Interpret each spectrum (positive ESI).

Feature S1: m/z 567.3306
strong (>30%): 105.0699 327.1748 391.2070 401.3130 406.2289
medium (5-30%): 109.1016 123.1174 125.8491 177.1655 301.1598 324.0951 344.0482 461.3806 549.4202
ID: Tentative composition C29H52KO8+. Another ion of the same compound would help confirm this. tR 828 s.

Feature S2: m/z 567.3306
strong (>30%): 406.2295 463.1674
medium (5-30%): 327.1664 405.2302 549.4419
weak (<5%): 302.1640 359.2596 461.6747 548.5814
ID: Tentative composition C29H52KO8+. Another ion of the same compound would help confirm this. Some main peaks are unassigned, so the spectrum may be mixed. tR 829 s.

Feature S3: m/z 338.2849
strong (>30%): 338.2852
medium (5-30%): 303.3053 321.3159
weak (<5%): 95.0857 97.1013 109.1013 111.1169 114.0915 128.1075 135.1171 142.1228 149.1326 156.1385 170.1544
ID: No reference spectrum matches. Formula: undetermined. Fragments with one fitting formula: 149.1326 C11H17+, 135.1171 C10H15+, 128.1075 C7H14NO+, 114.0915 C6H12NO+, 111.1169 C8H15+, 109.1013 C8H13+, 97.1013 C7H13+, 95.0857 C7H11+. tR 830 s.

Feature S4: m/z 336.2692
strong (>30%): 336.2688 [C24H34N+ (precursor)]
weak (<5%): 210.1279 [C15H16N+] 252.1751 [C18H22N+] 294.2231 [C21H28N+]
ID: C24H34N+; most likely C24H33N as [M+H]+. No structure assigned. tR 833 s.

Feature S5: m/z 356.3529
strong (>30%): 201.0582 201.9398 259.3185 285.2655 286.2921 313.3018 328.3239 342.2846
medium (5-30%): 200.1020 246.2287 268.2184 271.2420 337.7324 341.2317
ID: Tentative composition C22H46NO2+. Some main peaks are unassigned, so the spectrum may be mixed. tR 835 s.

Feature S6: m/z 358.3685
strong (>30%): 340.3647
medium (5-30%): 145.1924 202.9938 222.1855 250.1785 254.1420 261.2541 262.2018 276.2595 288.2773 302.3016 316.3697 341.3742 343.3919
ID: Tentative composition C22H48NO2+. Some main peaks are unassigned, so the spectrum may be mixed. tR 835 s.

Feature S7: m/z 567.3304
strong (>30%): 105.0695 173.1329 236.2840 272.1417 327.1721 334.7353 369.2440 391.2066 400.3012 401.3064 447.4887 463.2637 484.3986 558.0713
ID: Tentative composition C29H52KO8+. Another ion of the same compound would help confirm this. tR 837 s.

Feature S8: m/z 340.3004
strong (>30%): 340.3004 [C24H38N+ (precursor)]
weak (<5%): 95.0857 [C7H11+] 97.0651 97.1013 [C7H13+] 107.0857 [C8H11+] 109.1014 [C8H13+] 111.1170 [C8H15+] 121.1014 [C9H13+] 135.1174 [C10H15+] 149.1328 [C11H17+] 257.2672 265.2529 266.2557 322.3185
ID: Tentative composition C24H38N+. This scan alone may not settle the call. tR 839 s.

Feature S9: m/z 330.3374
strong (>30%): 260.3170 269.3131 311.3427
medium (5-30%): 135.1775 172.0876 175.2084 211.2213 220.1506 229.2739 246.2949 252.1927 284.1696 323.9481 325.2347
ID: Tentative composition C20H44NO2+. This scan alone may not settle the call. Some main peaks are unassigned, so the spectrum may be mixed. tR 841 s.

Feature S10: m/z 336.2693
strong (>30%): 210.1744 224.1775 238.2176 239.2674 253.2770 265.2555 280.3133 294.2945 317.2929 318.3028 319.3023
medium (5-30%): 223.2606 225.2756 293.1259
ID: Composition C24H34N+; not identified further. This scan alone may not settle the call. Some main peaks are unassigned, so the spectrum may be mixed. tR 841 s.

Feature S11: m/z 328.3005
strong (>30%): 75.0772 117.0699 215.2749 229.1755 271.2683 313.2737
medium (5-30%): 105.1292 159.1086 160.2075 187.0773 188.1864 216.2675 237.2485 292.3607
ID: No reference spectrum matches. Formula: undetermined. Fragments with one fitting formula: 117.0699 C9H9+. tR 842 s.

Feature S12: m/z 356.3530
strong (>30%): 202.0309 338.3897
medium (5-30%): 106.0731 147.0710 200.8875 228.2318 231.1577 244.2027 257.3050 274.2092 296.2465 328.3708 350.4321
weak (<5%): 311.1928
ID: Tentative composition C22H46NO2+. Some main peaks are unassigned, so the spectrum may be mixed. tR 843 s.

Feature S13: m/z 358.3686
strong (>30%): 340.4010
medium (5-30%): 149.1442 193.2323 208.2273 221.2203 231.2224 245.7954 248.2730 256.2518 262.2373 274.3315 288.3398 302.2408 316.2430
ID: Tentative composition C22H48NO2+. Some main peaks are unassigned, so the spectrum may be mixed. tR 844 s.

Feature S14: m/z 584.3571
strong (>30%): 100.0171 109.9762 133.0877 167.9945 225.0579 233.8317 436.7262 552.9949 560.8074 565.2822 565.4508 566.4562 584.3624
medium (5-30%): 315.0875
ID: Tentative composition C29H55KNO8+. Another ion of the same compound would help confirm this. tR 845 s.

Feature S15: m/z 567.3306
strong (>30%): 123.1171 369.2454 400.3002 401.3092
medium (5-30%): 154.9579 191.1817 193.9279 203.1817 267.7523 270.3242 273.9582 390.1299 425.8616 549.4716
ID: Tentative composition C29H52KO8+. Another ion of the same compound would help confirm this. tR 846 s.

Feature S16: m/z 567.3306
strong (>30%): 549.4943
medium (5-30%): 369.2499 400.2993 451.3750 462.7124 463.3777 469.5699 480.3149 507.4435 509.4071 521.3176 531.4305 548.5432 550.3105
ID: Tentative composition C29H52KO8+. Another ion of the same compound would help confirm this. Some main peaks are unassigned, so the spectrum may be mixed. tR 846 s.

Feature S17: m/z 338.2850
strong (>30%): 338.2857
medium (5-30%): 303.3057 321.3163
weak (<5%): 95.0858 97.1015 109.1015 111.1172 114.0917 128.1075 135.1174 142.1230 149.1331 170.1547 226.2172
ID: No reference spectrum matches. Formula: undetermined. Fragments with one fitting formula: 149.1331 C11H17+, 135.1174 C10H15+, 128.1075 C7H14NO+, 114.0917 C6H12NO+, 111.1172 C8H15+, 109.1015 C8H13+, 97.1015 C7H13+, 95.0858 C7H11+. tR 847 s.

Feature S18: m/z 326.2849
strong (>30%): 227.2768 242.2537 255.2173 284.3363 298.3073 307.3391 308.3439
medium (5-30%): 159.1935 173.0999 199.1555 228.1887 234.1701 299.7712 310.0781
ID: Tentative composition C23H36N+. This scan alone may not settle the call. Some main peaks are unassigned, so the spectrum may be mixed. tR 848 s.

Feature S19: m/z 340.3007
strong (>30%): 340.3004 [C24H38N+ (precursor)]
weak (<5%): 95.0857 [C7H11+] 97.1013 [C7H13+] 109.1014 [C8H13+] 121.1015 [C9H13+] 135.1172 [C10H15+]
ID: Tentative composition C24H38N+. tR 848 s.

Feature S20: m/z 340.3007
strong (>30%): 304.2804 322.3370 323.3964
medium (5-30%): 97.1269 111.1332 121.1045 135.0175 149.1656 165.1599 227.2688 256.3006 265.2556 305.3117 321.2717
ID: Tentative composition C24H38N+. This scan alone may not settle the call. Some main peaks are unassigned, so the spectrum may be mixed. tR 848 s.

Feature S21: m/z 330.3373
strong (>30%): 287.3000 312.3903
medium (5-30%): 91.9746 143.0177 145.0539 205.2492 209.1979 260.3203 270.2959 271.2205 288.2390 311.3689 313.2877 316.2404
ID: Tentative composition C20H44NO2+. Some main peaks are unassigned, so the spectrum may be mixed. tR 850 s.

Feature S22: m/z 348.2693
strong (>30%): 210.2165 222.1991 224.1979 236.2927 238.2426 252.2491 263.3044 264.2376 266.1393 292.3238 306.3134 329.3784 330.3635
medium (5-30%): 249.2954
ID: Composition C25H34N+; not identified further. This scan alone may not settle the call. Some main peaks are unassigned, so the spectrum may be mixed. tR 851 s.

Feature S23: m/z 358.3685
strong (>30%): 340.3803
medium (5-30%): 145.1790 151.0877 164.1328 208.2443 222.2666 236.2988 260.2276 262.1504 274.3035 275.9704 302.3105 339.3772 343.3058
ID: Tentative composition C22H48NO2+. Some main peaks are unassigned, so the spectrum may be mixed. tR 853 s.

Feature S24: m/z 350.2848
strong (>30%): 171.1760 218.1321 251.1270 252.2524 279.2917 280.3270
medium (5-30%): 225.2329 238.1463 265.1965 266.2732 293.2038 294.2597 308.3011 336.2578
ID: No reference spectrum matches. Formula: undetermined. tR 853 s.

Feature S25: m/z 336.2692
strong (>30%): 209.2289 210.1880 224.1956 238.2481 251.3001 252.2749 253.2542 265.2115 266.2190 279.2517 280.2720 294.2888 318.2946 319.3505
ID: Composition C24H34N+; not identified further. This scan alone may not settle the call. Some main peaks are unassigned, so the spectrum may be mixed. tR 856 s.

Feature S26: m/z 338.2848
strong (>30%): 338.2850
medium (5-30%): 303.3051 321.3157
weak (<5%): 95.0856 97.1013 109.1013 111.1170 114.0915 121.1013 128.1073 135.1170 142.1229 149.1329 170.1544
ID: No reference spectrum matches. Formula: undetermined. Fragments with one fitting formula: 149.1329 C11H17+, 135.1170 C10H15+, 128.1073 C7H14NO+, 121.1013 C9H13+, 114.0915 C6H12NO+, 111.1170 C8H15+, 109.1013 C8H13+, 97.1013 C7H13+, 95.0856 C7H11+. tR 856 s.

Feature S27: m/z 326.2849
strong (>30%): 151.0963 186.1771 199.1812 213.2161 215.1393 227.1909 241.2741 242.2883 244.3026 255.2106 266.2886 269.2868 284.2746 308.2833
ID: Tentative composition C23H36N+. This scan alone may not settle the call. Some main peaks are unassigned, so the spectrum may be mixed. tR 857 s.

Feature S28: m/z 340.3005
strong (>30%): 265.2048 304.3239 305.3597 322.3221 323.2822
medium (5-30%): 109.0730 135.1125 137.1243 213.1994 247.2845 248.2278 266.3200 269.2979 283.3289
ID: Tentative composition C24H38N+. This scan alone may not settle the call. Some main peaks are unassigned, so the spectrum may be mixed. tR 858 s.

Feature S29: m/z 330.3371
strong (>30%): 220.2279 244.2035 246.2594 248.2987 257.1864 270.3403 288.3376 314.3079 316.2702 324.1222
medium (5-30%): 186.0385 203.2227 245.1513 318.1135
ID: Tentative composition C20H44NO2+. Some main peaks are unassigned, so the spectrum may be mixed. tR 859 s.

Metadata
Sample origin: Homo sapiens
MS platform: LTQ Orbitrap Velos
Preparation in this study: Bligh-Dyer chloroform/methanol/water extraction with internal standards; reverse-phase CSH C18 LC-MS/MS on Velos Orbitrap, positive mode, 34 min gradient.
Strain: HEK293T
Treatment: viral protein NSP5 C145A mutant plasmid
Time: 48 h
Material: cells
Title: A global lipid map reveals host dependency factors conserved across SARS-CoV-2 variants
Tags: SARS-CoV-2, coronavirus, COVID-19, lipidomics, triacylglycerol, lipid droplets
